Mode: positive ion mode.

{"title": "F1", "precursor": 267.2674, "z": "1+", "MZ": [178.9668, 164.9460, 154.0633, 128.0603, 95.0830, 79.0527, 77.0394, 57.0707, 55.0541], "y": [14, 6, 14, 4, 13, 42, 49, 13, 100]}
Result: Tentative composition C18H35O+. Retention time: 13.9 min.

{"title": "F2", "precursor": 564.4451, "z": "1+", "MZ": [408.3016, 388.7564, 333.1809, 311.3076, 310.2785, 310.1536, 309.3288, 309.2784, 282.2861, 281.2900, 265.1611, 237.1106, 209.0988, 163.1477, 145.1008, 137.0567, 89.0613, 87.0425, 85.0642, 73.0270, 69.0693], "y": [3, 6, 6, 5, 19, 4, 5, 100, 7, 3, 8, 6, 4, 3, 10, 3, 6, 10, 15, 9, 12], "ann": ["", "", "", "", "", "", "", "C20H37O2+", "", "", "", "C13H17O4+", "", "", "C11H13+", "", "", "", "C5H9O+", "", "C5H9+"]}
Result: Tentative composition C30H62NO8+. Confidence 0.75. Retention time: 13.9 min.
Chance of each structure for C30H58O8 [M+NH4]+: CCCCCCCCC=CCCCCCCCC(=O)OCCOCCOCCOCCOCCOCCO: 0.12; not listed: 0.88

{"title": "F3", "precursor": 637.3041, "z": "1+", "MZ": [637.3041, 623.4664, 597.4216, 584.2552, 583.2523, 582.2483, 581.2410, 579.4437, 553.3222, 526.1863, 525.1776, 437.1868, 434.8578, 429.9752, 385.3313, 368.8820, 338.0310, 337.9185, 297.2761, 281.0364, 277.1612, 267.1403, 225.2575, 185.1336, 184.0721, 169.0860, 168.1061, 133.0876, 83.0477], "y": [100, 4, 3, 5, 7, 16, 67, 3, 4, 4, 16, 2, 7, 4, 6, 5, 2, 2, 19, 2, 7, 8, 3, 9, 2, 4, 11, 4, 14], "ann": ["C23H46N6NaO13+ (precursor)", "", "", "", "", "", "C19H38N6NaO13+", "", "", "", "C15H30N6NaO13+", "", "", "", "", "", "", "", "C15H33N6+", "", "C9H21N6O4+", "C7H19N6O5+", "C16H33+", "", "", "C9H13O3+", "", "", ""]}
Result: Tentative composition C23H46N6NaO13+. Class: Organooxygen compounds. This scan alone may not settle the call. Confidence 0.87. Retention time: 13.9 min.

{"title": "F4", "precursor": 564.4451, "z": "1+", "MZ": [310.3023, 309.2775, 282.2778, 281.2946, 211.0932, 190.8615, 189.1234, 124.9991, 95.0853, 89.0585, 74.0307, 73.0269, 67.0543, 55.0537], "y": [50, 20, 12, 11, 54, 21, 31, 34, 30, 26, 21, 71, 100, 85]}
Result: Tentative composition C30H62NO8+. This scan alone may not settle the call. Retention time: 13.9 min.

{"title": "F5", "precursor": 341.3047, "z": "1+", "MZ": [295.1324, 270.1064, 261.1468, 230.1044, 191.7747, 187.0704, 180.0786, 130.0777, 128.0613, 119.0842, 110.1026, 81.0695, 79.0555, 73.0473, 71.0834, 58.0728, 58.0367, 57.0700, 57.0339, 55.0543], "y": [4, 3, 3, 5, 4, 13, 9, 3, 7, 10, 5, 28, 15, 8, 18, 22, 22, 100, 36, 41], "ann": ["", "", "", "", "", "", "", "", "", "", "", "C6H9+", "", "", "", "", "", "C4H9+", "C3H5O+", "C4H7+"]}
Result: Composition C21H41O3+; not identified further. This scan alone may not settle the call. Confidence 0.96. Retention time: 13.9 min.

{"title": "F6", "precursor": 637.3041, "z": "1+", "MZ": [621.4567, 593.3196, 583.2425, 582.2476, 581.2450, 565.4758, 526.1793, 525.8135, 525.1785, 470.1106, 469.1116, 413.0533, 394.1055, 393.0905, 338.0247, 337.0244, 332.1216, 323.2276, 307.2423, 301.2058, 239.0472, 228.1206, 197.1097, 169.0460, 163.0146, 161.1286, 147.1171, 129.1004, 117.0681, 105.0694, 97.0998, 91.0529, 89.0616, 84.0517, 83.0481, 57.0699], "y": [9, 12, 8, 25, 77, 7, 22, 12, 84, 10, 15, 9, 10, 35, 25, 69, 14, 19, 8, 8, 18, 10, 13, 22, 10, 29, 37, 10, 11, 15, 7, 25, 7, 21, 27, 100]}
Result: By mass alone: 147.1171 C11H15+, 105.0694 C8H9+, 57.0699 C4H9+. Retention time: 13.9 min.

{"title": "F7", "precursor": 637.3041, "z": "1+", "MZ": [593.3873, 525.1775, 414.0587, 393.0910, 371.2636, 339.0224, 338.0219, 337.0228, 307.2494, 297.2769, 239.0437, 227.0453, 211.0172, 176.0181, 163.0143, 159.0776, 147.1153, 141.0707, 132.0546, 131.0867, 129.0721, 105.0694, 91.0541, 84.0509, 83.0489, 71.0857, 60.0798, 57.0706, 55.0538], "y": [2, 4, 14, 3, 6, 13, 5, 43, 10, 20, 18, 14, 5, 8, 18, 4, 61, 14, 15, 12, 26, 19, 8, 3, 29, 17, 18, 100, 7], "ann": ["", "C15H30N6NaO13+", "", "", "", "", "", "", "", "", "", "", "", "", "", "", "", "", "", "", "", "C8H9+", "C7H7+", "", "C5H7O+", "C5H11+", "C3H10N+", "C4H9+", "C4H7+"]}
Result: [M+Na]+ of C23H46N6O13; a weak lead is Neomycin, NCC1OC(OC2C(CO)OC(OC3C(O)C(N)CC(N)C3OC3OC(CN)C(O)C(O)C3N)C2O)C(N)C(O)C1O or something close to it. Confidence 0.61. Retention time: 13.9 min.
Chance of each structure for C23H46N6O13 [M+Na]+: Neomycin, NCC1OC(OC2C(CO)OC(OC3C(O)C(N)CC(N)C3OC3OC(CN)C(O)C(O)C3N)C2O)C(N)C(O)C1O: 0.61; not listed: 0.39

{"title": "F8", "precursor": 341.3047, "z": "1+", "MZ": [341.3016, 285.8058, 285.2768, 269.1483, 228.1437, 217.1163, 203.0981, 151.1450, 135.1152, 123.1159, 106.0496, 97.0997, 95.0847, 85.1013, 83.0858, 81.0702, 73.0450, 72.0881, 71.0861, 71.0504, 69.0700, 67.0539, 57.0702, 57.0329], "y": [31, 4, 12, 5, 7, 9, 6, 13, 2, 32, 10, 4, 14, 56, 12, 28, 3, 7, 60, 2, 29, 20, 100, 21], "ann": ["C21H41O3+ (precursor)", "", "C18H37O2+", "", "", "", "", "", "", "C9H15+", "", "", "C7H11+", "C6H13+", "C6H11+", "C6H9+", "", "", "C5H11+", "", "C5H9+", "C5H7+", "C4H9+", "C3H5O+"]}
Result: Likely the lipid MG 18:0 (C21H42O4, [M+H-H2O]+). Confidence 0.79. Retention time: 13.9 min.

{"title": "F9", "precursor": 341.3047, "z": "1+", "MZ": [272.1440, 231.1161, 231.1007, 230.0938, 95.0851, 81.0683, 79.0527, 73.0443, 57.0695, 57.0331, 55.0560], "y": [4, 2, 12, 8, 11, 7, 10, 4, 100, 18, 28], "ann": ["", "", "", "", "C7H11+", "", "", "", "C4H9+", "C3H5O+", ""]}
Result: Composition C21H41O3+; not identified further. This scan alone may not settle the call. Confidence 0.96. Retention time: 13.9 min.

{"title": "F10", "precursor": 564.4451, "z": "1+", "MZ": [564.4515, 471.1132, 441.3528, 353.3073, 340.2134, 310.2826, 309.2793, 133.0841, 89.0587], "y": [2, 2, 3, 6, 5, 36, 100, 18, 9], "ann": ["C30H62NO8+ (precursor)", "", "", "", "", "", "C20H37O2+", "", ""]}
Result: Tentative composition C30H62NO8+. This scan alone may not settle the call. Confidence 0.73. Retention time: 13.9 min.

{"title": "F11", "precursor": 267.2674, "z": "1+", "MZ": [224.9309, 222.9370, 192.9797, 134.0107, 129.0688, 128.0602, 123.0593, 109.9815, 84.0796, 81.0696, 80.0603, 79.0558, 71.0838, 67.0519, 58.0720, 57.0698, 55.0538, 53.0386], "y": [10, 14, 14, 2, 15, 6, 15, 6, 5, 13, 16, 21, 33, 16, 5, 100, 27, 18], "ann": ["", "", "", "", "", "", "", "", "", "C6H9+", "", "", "", "", "", "C4H9+", "C4H7+", "C4H5+"]}
Result: C18H35O+; most likely C18H34O as [M+H]+. No structure assigned. This scan alone may not settle the call. Confidence 0.72. Retention time: 13.9 min.

{"title": "F12", "precursor": 341.3047, "z": "1+", "MZ": [326.1277, 298.1200, 295.1964, 285.1419, 242.1052, 171.1127, 107.0822, 106.0884, 97.1011, 97.0634, 95.0832, 89.0597, 85.0992, 81.0700, 71.0838, 69.0698, 58.0803, 57.0701, 57.0333, 56.0560, 55.0543], "y": [6, 8, 2, 3, 2, 7, 6, 5, 18, 6, 3, 7, 4, 8, 19, 24, 2, 100, 19, 3, 4], "ann": ["", "", "", "", "", "", "", "", "C7H13+", "", "", "", "", "C6H9+", "", "C5H9+", "", "C4H9+", "C3H5O+", "", "C4H7+"]}
Result: A weak lead: MG 18:0, C21H42O4, [M+H-H2O]+. Confidence 0.54. Retention time: 13.9 min.

{"title": "F13", "precursor": 284.2934, "z": "1+", "MZ": [284.2923, 270.7464, 241.0955, 210.0909, 197.0563, 103.0739, 102.0894, 100.0774, 88.0768, 86.0594, 82.9427, 72.0888, 71.0854, 69.0699, 57.0700, 57.0335, 55.0545], "y": [13, 3, 18, 33, 11, 27, 4, 12, 24, 18, 21, 10, 21, 16, 100, 6, 7], "ann": ["C18H38NO+ (precursor)", "", "", "", "", "", "", "", "", "C4H8NO+", "", "", "C5H11+", "C5H9+", "C4H9+", "C3H5O+", "C4H7+"]}
Result: C18H38NO+; most likely C18H37NO as [M+H]+. No structure assigned. Confidence 0.87. Retention time: 13.9 min.

{"title": "F14", "precursor": 341.3047, "z": "1+", "MZ": [326.1891, 287.1009, 246.1259, 224.1058, 220.1085, 194.0969, 173.0592, 156.0453, 132.0428, 109.0983, 103.0784, 96.0899, 95.0841, 89.0590, 85.1000, 85.0636, 83.0854, 81.0699, 73.0666, 71.0859, 71.0483, 69.0697, 69.0342, 67.0546, 58.0746, 57.0704, 57.0334, 56.9640, 56.0569, 55.0545, 53.0369], "y": [4, 7, 18, 14, 10, 3, 10, 10, 7, 16, 3, 3, 12, 17, 12, 16, 17, 44, 5, 99, 43, 41, 8, 55, 11, 100, 69, 9, 12, 67, 11], "ann": ["", "", "", "", "", "", "", "", "", "", "", "", "", "", "", "", "C6H11+", "C6H9+", "", "C5H11+", "C4H7O+", "C5H9+", "C4H5O+", "C5H7+", "", "C4H9+", "C3H5O+", "", "", "C4H7+", ""]}
Result: A weak lead: MG 18:0, C21H42O4, [M+H-H2O]+. Confidence 0.55. Retention time: 13.9 min.

{"title": "F15", "precursor": 608.4719, "z": "1+", "MZ": [593.4463, 421.1922, 310.2790, 309.2764, 213.0455, 197.9400, 159.0587, 137.0241, 111.1142, 107.0841, 98.9172, 97.0657, 95.0835, 89.0595, 83.0858, 81.0690, 79.0527, 71.0852, 70.0726, 57.0720, 56.0584, 55.0542], "y": [22, 3, 40, 35, 16, 7, 15, 41, 13, 28, 40, 10, 22, 34, 48, 64, 33, 28, 21, 11, 24, 100], "ann": ["", "", "", "C20H37O2+", "", "", "", "C7H5O3+", "", "", "", "", "", "", "C6H11+", "C6H9+", "", "C5H11+", "", "", "", "C4H7+"]}
Result: Composition C32H66NO9+; not identified further. This scan alone may not settle the call. Confidence 0.91. Retention time: 13.9 min.

{"title": "F16", "precursor": 267.2674, "z": "1+", "MZ": [255.0785, 250.2153, 97.1028, 95.0841, 86.1060, 85.1023, 83.0852, 82.0757, 71.0841, 70.0738, 69.0700, 67.0548, 58.0737, 57.0705, 55.0547], "y": [2, 7, 3, 36, 16, 10, 2, 3, 38, 4, 38, 7, 6, 100, 7], "ann": ["", "", "", "", "", "", "", "", "", "", "C5H9+", "C5H7+", "", "C4H9+", "C4H7+"]}
Result: Composition C18H35O+; not identified further. This scan alone may not settle the call. Confidence 0.93. Retention time: 13.9 min.
Chance of each structure for C18H34O [M+H]+: octadecenal, CCCCCCCCC=CCCCCCCCC=O: 0.17; 2-Tetradecylcyclobutanone, CCCCCCCCCCCCCCC1CCC1=O: 0.04; not listed: 0.79

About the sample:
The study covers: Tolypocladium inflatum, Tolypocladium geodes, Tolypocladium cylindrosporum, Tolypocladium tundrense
MS platform: 6545 Q-TOF LC/MS
Preparation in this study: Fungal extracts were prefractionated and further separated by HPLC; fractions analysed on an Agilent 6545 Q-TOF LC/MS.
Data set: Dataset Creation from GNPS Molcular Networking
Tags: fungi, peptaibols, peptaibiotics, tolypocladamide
